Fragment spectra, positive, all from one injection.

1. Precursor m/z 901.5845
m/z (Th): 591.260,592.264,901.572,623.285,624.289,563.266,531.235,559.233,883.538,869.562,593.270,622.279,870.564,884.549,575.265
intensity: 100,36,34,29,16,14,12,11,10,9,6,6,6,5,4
ann: C35H35N4O5+,-,-,C36H39N4O6+,-,C34H35N4O4+,C30H33N3O6+•,C34H31N4O4+,-,-,-,-,-,-,C35H35N4O4+
Ion C56H77N4O6+, likely [M+H]+ of C56H76N4O6; structure open. A better scan would help confirm this. It comes off at 8.6 min.

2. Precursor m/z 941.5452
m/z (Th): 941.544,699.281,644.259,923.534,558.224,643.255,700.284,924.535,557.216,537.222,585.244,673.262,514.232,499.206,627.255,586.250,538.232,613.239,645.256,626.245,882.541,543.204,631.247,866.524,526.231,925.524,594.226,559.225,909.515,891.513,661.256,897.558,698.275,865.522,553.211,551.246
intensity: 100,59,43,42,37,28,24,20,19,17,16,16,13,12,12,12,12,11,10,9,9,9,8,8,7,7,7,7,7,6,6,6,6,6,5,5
Precursor loses H2O to 923.534, CH4O to 909.515. It comes off at 8.3 min.

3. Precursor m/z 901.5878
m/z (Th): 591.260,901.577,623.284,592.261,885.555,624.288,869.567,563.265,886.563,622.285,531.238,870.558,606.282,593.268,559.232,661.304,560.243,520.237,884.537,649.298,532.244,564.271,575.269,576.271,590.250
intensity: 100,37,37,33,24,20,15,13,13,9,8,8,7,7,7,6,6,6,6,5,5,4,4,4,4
ann: C35H35N4O5+,C56H77N4O6+ precursor,C36H39N4O6+,-,C55H73N4O6+ loss of CH4,-,-,C34H35N4O4+,C55H74N4O6+•,-,C33H31N4O3+,-,-,-,C34H31N4O4+,C39H41N4O6+,C36H34NO5+,-,-,-,C30H34N3O6+,-,-,-,-
Best ion formula, uncertain: C56H77N4O6+. A better scan would help confirm this. It comes off at 8.5 min.

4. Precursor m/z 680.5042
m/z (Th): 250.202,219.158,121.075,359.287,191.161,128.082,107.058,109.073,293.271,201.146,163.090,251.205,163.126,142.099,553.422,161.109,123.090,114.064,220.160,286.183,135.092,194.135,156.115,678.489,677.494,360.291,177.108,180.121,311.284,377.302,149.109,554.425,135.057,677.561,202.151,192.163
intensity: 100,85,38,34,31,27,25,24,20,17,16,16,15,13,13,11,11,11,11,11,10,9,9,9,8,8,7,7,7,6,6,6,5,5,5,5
By mass alone: 135.092 C8H11N2+, 128.082 C5H10N3O+. It comes off at 7.2 min.

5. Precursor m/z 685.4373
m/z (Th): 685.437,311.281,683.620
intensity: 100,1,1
Best ion formula, uncertain: C42H63NaO4P+. This ion alone may not settle the call. It comes off at 7.9 min.

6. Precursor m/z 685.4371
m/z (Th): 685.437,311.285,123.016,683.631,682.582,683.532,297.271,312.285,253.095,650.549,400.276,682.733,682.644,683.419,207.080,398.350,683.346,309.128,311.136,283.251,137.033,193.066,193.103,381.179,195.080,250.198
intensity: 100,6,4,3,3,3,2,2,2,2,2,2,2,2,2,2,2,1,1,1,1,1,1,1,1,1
Ion formula C42H63NaO4P+; adduct and structure open. This ion alone may not settle the call. It comes off at 7.9 min.

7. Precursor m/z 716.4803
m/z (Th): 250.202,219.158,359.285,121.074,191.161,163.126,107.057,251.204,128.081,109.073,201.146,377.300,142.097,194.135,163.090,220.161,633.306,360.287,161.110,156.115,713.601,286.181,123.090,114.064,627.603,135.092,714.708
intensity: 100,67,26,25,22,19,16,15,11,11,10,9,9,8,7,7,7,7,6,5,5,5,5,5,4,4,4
By mass alone: 142.097 C6H12N3O+, 128.081 C5H10N3O+. It comes off at 7.4 min.

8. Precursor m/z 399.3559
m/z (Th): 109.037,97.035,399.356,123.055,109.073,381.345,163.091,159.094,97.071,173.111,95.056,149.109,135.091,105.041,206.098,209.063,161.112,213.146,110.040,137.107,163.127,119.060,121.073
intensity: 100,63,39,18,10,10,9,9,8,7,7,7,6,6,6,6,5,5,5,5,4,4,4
By mass alone: 137.107 C8H13N2+, 135.091 C8H11N2+. It comes off at 7.4 min.

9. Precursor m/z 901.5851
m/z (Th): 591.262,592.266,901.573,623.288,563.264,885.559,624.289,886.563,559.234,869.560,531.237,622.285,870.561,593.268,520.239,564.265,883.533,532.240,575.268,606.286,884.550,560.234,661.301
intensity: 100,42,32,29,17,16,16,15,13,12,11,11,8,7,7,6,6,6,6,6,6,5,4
ann: -,-,-,C36H39N4O6+,C34H35N4O4+,-,-,C55H74N4O6+•,C34H31N4O4+,C55H73N4O5+ loss of CH4O,-,-,-,-,-,-,-,-,-,C38H40NO6+,-,-,C39H41N4O6+
Ion C56H77N4O6+, likely [M+H]+ of C56H76N4O6; structure open. A better scan would help confirm this. It comes off at 8.5 min.

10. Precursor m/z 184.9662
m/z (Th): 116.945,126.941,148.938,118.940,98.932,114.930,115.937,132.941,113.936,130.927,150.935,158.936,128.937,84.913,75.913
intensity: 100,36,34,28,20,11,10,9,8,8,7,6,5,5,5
Reads as inorganic or metal-containing ion. It comes off at 9.7 min.

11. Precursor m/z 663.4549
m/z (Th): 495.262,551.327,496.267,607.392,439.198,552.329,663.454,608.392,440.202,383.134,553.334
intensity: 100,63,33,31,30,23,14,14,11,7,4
Ion formula C42H64O4P+; adduct and structure open. A better scan would help confirm this. It comes off at 8.1 min.

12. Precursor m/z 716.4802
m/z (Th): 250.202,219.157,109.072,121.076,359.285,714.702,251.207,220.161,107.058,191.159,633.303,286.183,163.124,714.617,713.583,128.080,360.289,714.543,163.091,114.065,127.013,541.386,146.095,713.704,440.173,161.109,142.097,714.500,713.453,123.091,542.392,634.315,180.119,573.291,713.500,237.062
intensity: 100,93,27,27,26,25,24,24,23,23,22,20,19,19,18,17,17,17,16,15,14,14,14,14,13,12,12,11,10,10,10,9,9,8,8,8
By mass alone: 142.097 C6H12N3O+, 121.076 C7H9N2+. It comes off at 7.5 min.

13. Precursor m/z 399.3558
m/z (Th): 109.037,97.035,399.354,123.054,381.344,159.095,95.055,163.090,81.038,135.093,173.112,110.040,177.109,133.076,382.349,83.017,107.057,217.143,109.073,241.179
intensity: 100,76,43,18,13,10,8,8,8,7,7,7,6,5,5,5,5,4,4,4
Precursor loses H2O to 381.344. By mass alone: 133.076 C8H9N2+. It comes off at 7.3 min.

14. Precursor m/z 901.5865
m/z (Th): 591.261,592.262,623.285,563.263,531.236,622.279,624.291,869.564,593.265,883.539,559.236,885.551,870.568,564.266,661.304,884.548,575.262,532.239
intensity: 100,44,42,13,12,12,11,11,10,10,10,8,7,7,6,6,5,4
ann: C35H35N4O5+,-,C36H39N4O6+,-,C30H33N3O6+•,C36H38N4O6+•,-,-,-,-,-,C55H73N4O6+ loss of CH4,-,-,C39H41N4O6+,-,-,-
Ion C56H77N4O6+, likely [M+H]+ of C56H76N4O6; structure open. A better scan would help confirm this. It comes off at 8.6 min.

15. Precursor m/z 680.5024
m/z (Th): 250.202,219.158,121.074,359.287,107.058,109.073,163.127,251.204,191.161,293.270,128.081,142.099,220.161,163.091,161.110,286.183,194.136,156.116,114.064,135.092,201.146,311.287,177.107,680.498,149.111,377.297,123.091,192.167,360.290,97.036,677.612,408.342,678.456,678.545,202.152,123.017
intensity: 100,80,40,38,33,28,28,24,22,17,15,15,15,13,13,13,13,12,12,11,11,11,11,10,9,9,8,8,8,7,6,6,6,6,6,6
By mass alone: 135.092 C8H11N2+, 128.081 C5H10N3O+. It comes off at 7.3 min.

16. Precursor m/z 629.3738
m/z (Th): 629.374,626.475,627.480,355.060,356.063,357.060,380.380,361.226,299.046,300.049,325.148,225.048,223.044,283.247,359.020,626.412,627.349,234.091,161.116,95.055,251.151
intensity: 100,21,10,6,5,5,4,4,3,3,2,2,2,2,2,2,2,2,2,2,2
Best ion formula, uncertain: C38H55NaO4P+. This ion alone may not settle the call. It comes off at 7.5 min.

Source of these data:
Organism or sample type: Moorena bouillonii
Instrument: impact HD
Sample: extract: dichloromethane-methanol (2:1); setting: Guam; latitude and longitude as deposited: 13.44 N, 144.64 E; material: cyanobacterial biomass; shrimp association: shrimp
Study: Moorena bouillonii extracts
Accession: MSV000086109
